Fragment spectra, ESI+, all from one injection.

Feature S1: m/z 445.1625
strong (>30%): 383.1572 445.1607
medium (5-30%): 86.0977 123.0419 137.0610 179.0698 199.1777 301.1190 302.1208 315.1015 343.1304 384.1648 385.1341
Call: The ion is C17H30N2NaO8S+. This ion alone may not settle the call. Retention 197 s.

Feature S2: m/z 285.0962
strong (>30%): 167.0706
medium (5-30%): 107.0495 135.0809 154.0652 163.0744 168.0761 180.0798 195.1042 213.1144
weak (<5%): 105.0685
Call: Low-mass fragments fit 107.0495 C7H7O+. No formula scored well. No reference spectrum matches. Retention 201 s.

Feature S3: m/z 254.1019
strong (>30%): 120.0805 [C8H10N+] 123.0428 [C7H7O2+] 135.0661 148.0760 [C9H10NO+] 208.0974
medium (5-30%): 91.0519 107.0479 [C7H7O+] 119.0481 [C8H7O+] 121.0634 122.0695 124.0438 131.0472 133.0503 145.0130 [C5H5O5+] 146.0602 [C9H8NO+] 147.0447 149.0612 151.0766 153.0549 [C8H9O3+] 177.0177 [C9H5O4+ (C3H11NO lost)]
weak (<5%): 84.0792 136.0717
Call: Ion C12H16NO5+, likely [M+H]+ of C12H15NO5; structure open. Retention 27 s.
Structure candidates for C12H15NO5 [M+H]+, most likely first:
  COCC(=O)NC(Cc1ccc(O)cc1)C(=O)O, p=0.15
  COC(=O)CNC(Cc1ccc(O)cc1)C(=O)O, p=0.10
  2-(2-carboxyethylamino)-3-(4-hydroxyphenyl)propanoic acid, O=C(O)CCNC(Cc1ccc(O)cc1)C(=O)O, p=0.04
  other, p=0.71

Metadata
Source given for the study: food metagenome
Mass spectrometer: maXis
Material: Persimmon_raw
Setting: solid material, frozen
Method: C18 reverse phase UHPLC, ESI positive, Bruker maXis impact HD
Extract: ethanol-water (19:1)
Food category: food_source_plant
Project: GFOP - Food - Beverage - Data set 1
Repository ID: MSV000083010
